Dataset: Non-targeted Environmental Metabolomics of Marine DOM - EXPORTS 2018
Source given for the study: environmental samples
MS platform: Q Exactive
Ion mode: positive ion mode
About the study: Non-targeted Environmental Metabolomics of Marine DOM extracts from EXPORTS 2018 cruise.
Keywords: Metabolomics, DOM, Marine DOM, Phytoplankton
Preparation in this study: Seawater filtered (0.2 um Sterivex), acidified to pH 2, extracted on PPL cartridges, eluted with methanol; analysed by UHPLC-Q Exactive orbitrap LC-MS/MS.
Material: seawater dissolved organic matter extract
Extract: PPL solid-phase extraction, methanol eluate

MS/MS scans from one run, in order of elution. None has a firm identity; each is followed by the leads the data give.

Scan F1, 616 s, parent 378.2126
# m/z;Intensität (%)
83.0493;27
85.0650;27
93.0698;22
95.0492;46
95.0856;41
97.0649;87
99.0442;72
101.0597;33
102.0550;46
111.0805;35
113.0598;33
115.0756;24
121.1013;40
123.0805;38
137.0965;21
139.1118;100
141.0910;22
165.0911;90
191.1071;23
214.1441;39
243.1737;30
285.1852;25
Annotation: Tentative composition C17H32NO8+. This scan alone may not settle the call. Estimated probability 0.79.
Assigned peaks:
- 83.0493 C5H7O+
- 85.0650 C5H9O+
- 93.0698 C7H9+
- 95.0492 C6H7O+
- 95.0856 C7H11+
- 97.0649 C6H9O+
- 99.0442 C5H7O2+
- 101.0597 C5H9O2+
- 111.0805 C7H11O+
- 113.0598 C6H9O2+
- 115.0756 C6H11O2+
- 121.1013 C9H13+
- 137.0965 C9H13O+
- 139.1118 C9H15O+
- 141.0910 C8H13O2+
- 165.0911 C10H13O2+
- 191.1071 C12H15O2+
- 214.1441 C11H20NO3+

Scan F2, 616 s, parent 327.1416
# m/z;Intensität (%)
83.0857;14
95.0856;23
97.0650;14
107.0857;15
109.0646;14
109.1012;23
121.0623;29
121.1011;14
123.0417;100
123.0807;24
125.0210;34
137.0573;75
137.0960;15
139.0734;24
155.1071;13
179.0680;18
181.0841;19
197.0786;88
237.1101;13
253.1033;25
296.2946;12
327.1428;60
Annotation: Likely formula C14H24O7 ([M+Na]+, ion C14H24NaO7+). This scan alone may not settle the call. Estimated probability 0.81.
Assigned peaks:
- 83.0857 C6H11+
- 95.0856 C7H11+
- 97.0650 C6H9O+
- 107.0857 C8H11+
- 109.0646 C7H9O+
- 109.1012 C8H13+
- 121.0623 C6H10NaO+
- 121.1011 C9H13+
- 123.0417 C5H8NaO2+
- 125.0210 C4H6NaO3+
- 137.0573 C6H10NaO2+
- 137.0960 C9H13O+
- 139.0734 C6H12NaO2+
- 155.1071 C9H15O2+
- 179.0680 C8H12NaO3+
- 181.0841 C8H14NaO3+
- 197.0786 C8H14NaO4+
- 237.1101 C11H18NaO4+ loss of C3H6O3
- 327.1428 C14H24NaO7+ precursor

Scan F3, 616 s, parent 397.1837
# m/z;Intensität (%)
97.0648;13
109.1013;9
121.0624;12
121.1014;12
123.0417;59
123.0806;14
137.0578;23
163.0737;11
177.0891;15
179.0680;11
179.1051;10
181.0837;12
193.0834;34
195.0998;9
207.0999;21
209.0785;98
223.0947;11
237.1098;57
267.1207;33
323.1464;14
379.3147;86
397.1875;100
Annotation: Low-mass fragments fit 121.1014 C9H13+, 109.1013 C8H13+, 97.0648 C6H9O+. No formula scored well. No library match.
